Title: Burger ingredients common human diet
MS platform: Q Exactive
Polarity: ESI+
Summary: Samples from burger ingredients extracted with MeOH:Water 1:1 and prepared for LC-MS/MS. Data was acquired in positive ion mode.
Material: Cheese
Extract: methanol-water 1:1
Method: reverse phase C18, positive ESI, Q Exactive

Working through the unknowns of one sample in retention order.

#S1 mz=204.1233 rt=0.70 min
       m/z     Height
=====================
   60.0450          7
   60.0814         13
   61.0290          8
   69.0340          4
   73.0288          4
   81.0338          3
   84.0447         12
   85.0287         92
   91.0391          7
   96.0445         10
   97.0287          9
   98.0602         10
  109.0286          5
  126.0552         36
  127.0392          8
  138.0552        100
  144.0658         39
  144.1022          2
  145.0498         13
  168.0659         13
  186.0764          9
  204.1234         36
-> [M]+ of C9H18NO4; a weak lead is Acetylcarnitine, CC(=O)OC(CC(=O)O)C[N+](C)(C)C or something close to it. Class: Fatty Acyls.
Peak formulas, by exact mass: 60.0450 = C2H6NO+ | 60.0814 = C3H10N+ | 61.0290 = C2H5O2+ | 84.0447 = C4H6NO+ | 85.0287 = C4H5O2+ | 91.0391 = C3H7O3+ | 96.0445 = C5H6NO+ | 97.0287 = C5H5O2+ | 98.0602 = C5H8NO+ | 109.0286 = C6H5O2+ loss of C3H13NO2 | 126.0552 = C6H8NO2+ loss of C3H10O2 | 127.0392 = C6H7O3+ loss of C3H11NO | 138.0552 = C7H8NO2+ loss of C2H10O2 | 144.0658 = C6H10NO3+ loss of C3H8O | 145.0498 = C6H9O4+ loss of C3H9N | 204.1234 = C9H18NO4+ precursor
Possible structures for C9H18NO4 [M+H]+ (probability): Acetylcarnitine, CC(=O)OC(CC(=O)O)C[N+](C)(C)C, p=0.30 | something else, p=0.70

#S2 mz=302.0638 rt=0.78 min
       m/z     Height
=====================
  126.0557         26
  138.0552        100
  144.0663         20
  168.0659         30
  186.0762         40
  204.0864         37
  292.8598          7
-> Tentatively N-Acetyl-glucosamine 1-phosphate, CC(=O)NC1C(OP(=O)(O)O)OC(CO)C(O)C1O (C8H16NO9P, [M+H]+). Class: Organooxygen compounds.
Peak formulas, by exact mass: 126.0557 = C6H8NO2+ | 138.0552 = C7H8NO2+ | 144.0663 = C6H10NO3+ | 204.0864 = C8H14NO5+ loss of H3PO4
Possible structures for C8H16NO9P [M+H]+ (probability): N-Acetyl-glucosamine 1-phosphate, CC(=O)NC1C(OP(=O)(O)O)OC(CO)C(O)C1O, p=0.55 | N-Acetyl-D-Glucosamine 6-Phosphate, CC(=O)NC1C(O)OC(COP(=O)(O)O)C(O)C1O, p=0.09 | something else, p=0.36

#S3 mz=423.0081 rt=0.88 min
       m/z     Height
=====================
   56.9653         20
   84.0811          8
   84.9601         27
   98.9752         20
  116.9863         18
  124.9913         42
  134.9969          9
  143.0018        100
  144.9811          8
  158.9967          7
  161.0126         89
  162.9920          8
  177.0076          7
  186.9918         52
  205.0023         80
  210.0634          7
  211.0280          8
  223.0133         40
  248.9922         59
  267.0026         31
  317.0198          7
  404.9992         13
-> Reads as metal adduct ion.

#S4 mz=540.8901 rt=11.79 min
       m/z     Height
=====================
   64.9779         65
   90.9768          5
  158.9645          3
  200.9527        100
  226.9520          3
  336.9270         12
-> Reads as inorganic or metal-containing ion.

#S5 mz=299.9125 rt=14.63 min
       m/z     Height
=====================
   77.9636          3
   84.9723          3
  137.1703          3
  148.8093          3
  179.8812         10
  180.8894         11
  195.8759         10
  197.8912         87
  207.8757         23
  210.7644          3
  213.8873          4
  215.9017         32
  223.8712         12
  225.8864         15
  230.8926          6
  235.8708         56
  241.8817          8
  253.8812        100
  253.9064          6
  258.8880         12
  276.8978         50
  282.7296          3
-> Reads as inorganic or metal-containing ion.
